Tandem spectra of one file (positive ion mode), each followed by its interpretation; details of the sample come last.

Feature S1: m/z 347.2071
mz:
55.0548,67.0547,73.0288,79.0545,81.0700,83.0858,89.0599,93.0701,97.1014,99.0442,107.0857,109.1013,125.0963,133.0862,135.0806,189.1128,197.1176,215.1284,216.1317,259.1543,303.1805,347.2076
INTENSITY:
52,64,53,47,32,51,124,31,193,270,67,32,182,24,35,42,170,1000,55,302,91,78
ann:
C4H7+,C5H7+,C3H5O2+,C6H7+,-,C6H11+,C4H9O2+,-,C7H13+,C5H7O2+,C8H11+,-,C8H13O+,-,-,C9H17O4+,C11H17O3+,C11H19O4+,-,C13H23O5+ (C4H8O2 lost),C15H27O6+ (C2H4O lost),C17H31O7+ (precursor)
Annotation: Ion C17H31O7+, likely [M+H]+ of C17H30O7; structure open. Eluted at 3.8 min.
Ranked candidates: 1,4,7,10,13-pentaoxacyclodocosane-14,22-dione, O=C1CCCCCCCC(=O)OCCOCCOCCOCCO1 as [M+H]+: 0.48 | bis[2-(2-hydroxyethoxy)ethyl] nonanedioate, O=C(CCCCCCCC(=O)OCCOCCO)OCCOCCO as [M+H-H2O]+: 0.10 | something else: 0.42

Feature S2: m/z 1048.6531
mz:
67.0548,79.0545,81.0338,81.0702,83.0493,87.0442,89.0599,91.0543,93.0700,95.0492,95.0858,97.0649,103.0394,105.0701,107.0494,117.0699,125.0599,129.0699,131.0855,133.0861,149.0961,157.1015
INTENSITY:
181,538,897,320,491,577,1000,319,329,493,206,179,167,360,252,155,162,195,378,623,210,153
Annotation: Low-mass fragments fit 157.1015 C12H13+, 149.0961 C10H13O+, 131.0855 C10H11+, 129.0699 C10H9+, 125.0599 C7H9O2+, 117.0699 C9H9+, 107.0494 C7H7O+, 105.0701 C8H9+, 103.0394 C4H7O3+, 97.0649 C6H9O+, 95.0858 C7H11+, 95.0492 C6H7O+, 93.0700 C7H9+, 91.0543 C7H7+, 89.0599 C4H9O2+, 87.0442 C4H7O2+, 83.0493 C5H7O+, 81.0702 C6H9+, 81.0338 C5H5O+, 79.0545 C6H7+, 67.0548 C5H7+. Commonly read as 91.0543 (benzyl or tropylium), 89.0599 (polyethylene glycol unit), though other structures fit. Eluted at 3.6 min.

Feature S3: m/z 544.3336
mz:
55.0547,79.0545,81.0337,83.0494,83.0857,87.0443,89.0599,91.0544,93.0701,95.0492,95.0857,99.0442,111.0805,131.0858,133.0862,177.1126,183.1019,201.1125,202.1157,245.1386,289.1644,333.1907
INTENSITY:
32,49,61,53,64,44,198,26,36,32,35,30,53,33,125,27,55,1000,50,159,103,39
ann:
-,C6H7+,C5H5O+,C5H7O+,C6H11+,C4H7O2+,C4H9O2+,-,-,-,-,-,C7H11O+,-,-,-,C10H15O3+,C10H17O4+,-,C12H21O5+,C14H25O6+,-
Annotation: [M+NH4]+ of C24H46O12; best candidate, uncertain: O=C(CCCCCCC(=O)OCCOCCOCCOCCO)OCCOCCOCCOCCO. Likely class: Fatty Acyls. Eluted at 3.7 min.
Ranked candidates for C24H46O12 [M+NH4]+: O=C(CCCCCCC(=O)OCCOCCOCCOCCO)OCCOCCOCCOCCO: 0.60 | something else: 0.40

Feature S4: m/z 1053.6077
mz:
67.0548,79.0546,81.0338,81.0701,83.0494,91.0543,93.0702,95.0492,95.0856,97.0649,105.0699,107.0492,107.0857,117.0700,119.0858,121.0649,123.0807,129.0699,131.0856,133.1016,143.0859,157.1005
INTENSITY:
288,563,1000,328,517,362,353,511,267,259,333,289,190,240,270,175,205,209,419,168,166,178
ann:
C5H7+,C6H7+,C5H5O+,C6H9+,C5H7O+,C7H7+,C7H9+,C6H7O+,C7H11+,C6H9O+,C8H9+,C7H7O+,C8H11+,C9H9+,C9H11+,C8H9O+,C8H11O+,C10H9+,C10H11+,-,C11H11+,C12H13+
Annotation: [2M+H]+ of C24H46O12; best candidate, uncertain: O=C(CCCCCCC(=O)OCCOCCOCCOCCO)OCCOCCOCCOCCO. This ion alone may not settle the call. Eluted at 3.6 min.

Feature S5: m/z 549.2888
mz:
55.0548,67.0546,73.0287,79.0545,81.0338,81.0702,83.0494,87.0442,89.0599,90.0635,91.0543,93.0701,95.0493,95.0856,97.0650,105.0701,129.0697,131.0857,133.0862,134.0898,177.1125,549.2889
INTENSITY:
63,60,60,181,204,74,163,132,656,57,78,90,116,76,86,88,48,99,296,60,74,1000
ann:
C4H7+,C5H7+,C3H5O2+,C6H7+,C5H5O+,C6H9+,C5H7O+,C4H7O2+,C4H9O2+,-,C7H7+,C7H9+,C6H7O+,C7H11+,C6H9O+,C8H9+,C10H9+,C10H11+,-,-,-,C24H46NaO12+ (precursor)
Annotation: [M+Na]+ of C24H46O12; best candidate, uncertain: O=C(CCCCCCC(=O)OCCOCCOCCOCCO)OCCOCCOCCOCCO. This ion alone may not settle the call. Eluted at 3.7 min.

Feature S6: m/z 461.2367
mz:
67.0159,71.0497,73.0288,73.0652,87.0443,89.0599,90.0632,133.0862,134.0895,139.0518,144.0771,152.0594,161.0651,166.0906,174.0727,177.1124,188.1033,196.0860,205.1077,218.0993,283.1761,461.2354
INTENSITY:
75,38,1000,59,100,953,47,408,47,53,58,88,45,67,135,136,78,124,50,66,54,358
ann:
C2H4NaO+,-,C3H5O2+,C4H9O+,C4H7O2+,C4H9O2+,-,-,-,-,-,-,-,-,-,-,-,-,C9H17O5+,-,C12H27O7+,C20H38NaO10+ (precursor)
Annotation: Best ion formula, uncertain: C20H38NaO10+. This ion alone may not settle the call. Eluted at 3.6 min.

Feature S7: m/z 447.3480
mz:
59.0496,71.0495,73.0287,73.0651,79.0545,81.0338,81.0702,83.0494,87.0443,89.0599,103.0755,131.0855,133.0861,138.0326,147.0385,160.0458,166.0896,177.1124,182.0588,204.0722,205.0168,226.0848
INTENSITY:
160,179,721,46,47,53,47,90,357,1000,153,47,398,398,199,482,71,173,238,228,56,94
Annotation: Low-mass fragments fit 103.0755 C5H11O2+, 89.0599 C4H9O2+, 87.0443 C4H7O2+, 83.0494 C5H7O+, 81.0338 C5H5O+, 73.0287 C3H5O2+, 71.0495 C4H7O+, 59.0496 C3H7O+. Commonly read as 89.0599 (polyethylene glycol unit), though other structures fit. Eluted at 3.6 min.

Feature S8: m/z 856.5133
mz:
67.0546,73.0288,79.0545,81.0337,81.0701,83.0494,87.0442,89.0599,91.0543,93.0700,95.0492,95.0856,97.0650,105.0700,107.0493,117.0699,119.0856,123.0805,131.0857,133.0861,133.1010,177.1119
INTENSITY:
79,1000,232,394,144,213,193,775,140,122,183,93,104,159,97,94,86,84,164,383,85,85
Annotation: Low-mass fragments fit 131.0857 C10H11+, 123.0805 C8H11O+, 119.0856 C9H11+, 117.0699 C9H9+, 107.0493 C7H7O+, 105.0700 C8H9+, 97.0650 C6H9O+, 95.0856 C7H11+, 95.0492 C6H7O+, 93.0700 C7H9+, 91.0543 C7H7+, 89.0599 C4H9O2+, 87.0442 C4H7O2+, 83.0494 C5H7O+, 81.0701 C6H9+, 81.0337 C5H5O+, 79.0545 C6H7+, 73.0288 C3H5O2+, 67.0546 C5H7+. Commonly read as 89.0599 (polyethylene glycol unit), though other structures fit. Eluted at 3.6 min.

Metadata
Mass spectrometer: Q Exactive
Study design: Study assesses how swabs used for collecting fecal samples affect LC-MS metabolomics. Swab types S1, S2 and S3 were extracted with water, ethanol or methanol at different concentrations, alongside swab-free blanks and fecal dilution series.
Method: C18 RP-UHPLC Q Exactive positive
Run type: blank
Title: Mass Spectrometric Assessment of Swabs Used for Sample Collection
Keywords: Swab, metabolomics, GNPS, feces
